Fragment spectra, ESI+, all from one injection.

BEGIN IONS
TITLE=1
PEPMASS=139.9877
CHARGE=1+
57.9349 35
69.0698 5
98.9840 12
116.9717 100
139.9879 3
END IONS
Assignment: Reads as inorganic or metal-containing ion. (p = 0.80). Observed at 6.0 min.

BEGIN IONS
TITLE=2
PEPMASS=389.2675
81.0697 25 C6H9+
97.0647 43 C6H9O+
105.0698 100 C8H9+
106.0732 42
107.0854 16 C8H11+
109.0646 43 C7H9O+
119.0854 16 C9H11+
353.2473 47 C24H33O2+
371.2569 71 C24H35O3+
389.2671 59 precursor
END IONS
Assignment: [M+H]+ of C24H36O4; a weak lead is 12beta-Hydroxy-3-oxochol-4-en-24-oic Acid, CC(CCC(=O)O)C1CCC2C3CCC4=CC(=O)CCC4(C)C3CC(O)C12C or something close to it. (p = 0.51). Observed at 6.1 min.
Possible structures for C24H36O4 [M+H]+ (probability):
- 12beta-Hydroxy-3-oxochol-4-en-24-oic Acid, CC(CCC(=O)O)C1CCC2C3CCC4=CC(=O)CCC4(C)C3CC(O)C12C 0.34
- 7alpha-hydroxy-3-oxochol-4-en-24-oate, CC(CCC(=O)O)C1CCC2C3C(O)CC4=CC(=O)CCC4(C)C3CCC12C 0.09
- CC(CCC(=O)O)C1CCC2C3CCC4=CC(=O)CCC4(C)C3(O)CCC12C 0.06
- 6beta-Hydroxy-3-oxochol-4-en-24-oic Acid, CC(CCC(=O)O)C1CCC2C3CC(O)C4=CC(=O)CCC4(C)C3CCC12C 0.06
- other 0.45

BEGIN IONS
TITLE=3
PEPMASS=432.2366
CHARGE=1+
69.0335 9 C4H5O+
83.0490 5 C5H7O+
93.0697 12 C7H9+
105.0698 100 C8H9+
111.0436 4
119.0490 3
121.0646 27 C8H9O+
147.0653 4
267.1227 5 C14H19O5+
387.1791 8 C22H27O6+
END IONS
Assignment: Ion formula probably C24H34NO6+. (p = 0.85). Observed at 6.1 min.

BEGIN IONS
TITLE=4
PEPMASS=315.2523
67.0542 42 C5H7+
69.0698 45 C5H9+
79.0541 25 C6H7+
81.0698 68 C6H9+
93.0697 35 C7H9+
95.0854 59 C7H11+
109.1011 23 C8H13+
121.1011 34 C9H13+
261.2206 28 C18H29O+
279.2314 100 C18H31O2+
END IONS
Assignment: Tentatively the lipid FA 18:1;O2 (C18H34O4, [M+H]+). (p = 0.55). Observed at 6.1 min.

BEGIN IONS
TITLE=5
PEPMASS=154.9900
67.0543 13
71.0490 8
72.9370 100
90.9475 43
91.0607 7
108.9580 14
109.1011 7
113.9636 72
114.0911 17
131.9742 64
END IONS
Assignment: Probably not a sample metabolite as such: iron adduct ion, FeC4H7N2O+. (p = 0.95). Observed at 6.1 min.

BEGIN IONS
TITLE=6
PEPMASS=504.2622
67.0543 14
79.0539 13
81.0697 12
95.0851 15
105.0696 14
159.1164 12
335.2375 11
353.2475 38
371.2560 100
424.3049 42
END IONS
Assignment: Composition C24H42NO8S+; not identified further. Observed at 6.1 min.

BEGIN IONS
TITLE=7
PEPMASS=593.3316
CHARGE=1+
124.0755 21 C7H10NO+
136.0754 5 C8H10NO+
138.0908 6 C8H12NO+
164.0704 6 C9H10NO2+
180.1017 100 C10H14NO2+
303.1698 49 C17H23N2O3+
343.1659 8 C19H23N2O4+
344.1720 9
468.2479 10 C26H34N3O5+
593.3290 7 precursor
END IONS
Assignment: Likely Urobilinogen, CCC1=C(C)C(Cc2[nH]c(Cc3[nH]c(CC4NC(=O)C(C)=C4CC)c(C)c3CCC(=O)O)c(CCC(=O)O)c2C)NC1=O (C33H44N4O6, [M+H]+). (p = 0.71). Observed at 6.0 min.
Possible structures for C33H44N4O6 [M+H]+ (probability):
- Urobilinogen, CCC1=C(C)C(Cc2[nH]c(Cc3[nH]c(CC4NC(=O)C(C)=C4CC)c(C)c3CCC(=O)O)c(CCC(=O)O)c2C)NC1=O 0.71
- CCC1=C(C)C(Cc2[nH]c(Cc3[nH]c(CC4NC(=O)C(CC)=C4C)c(C)c3CCC(=O)O)c(CCC(=O)O)c2C)NC1=O 0.06
- other 0.23

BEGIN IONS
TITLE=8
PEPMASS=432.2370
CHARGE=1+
69.0335 8 C4H5O+
93.0697 11 C7H9+
105.0697 100 C8H9+
121.0646 29 C8H9O+
147.0648 4
267.1216 4 C14H19O5+
387.1797 8 C22H27O6+
END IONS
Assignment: Ion formula probably C24H34NO6+. (p = 0.85). Observed at 6.0 min.

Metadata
Sample origin: Mus musculus
MS platform: Q Exactive
Extract: 70% methanol
Genotype: wild type
Material: feces
Project: BAAT knockout mouse metabolome
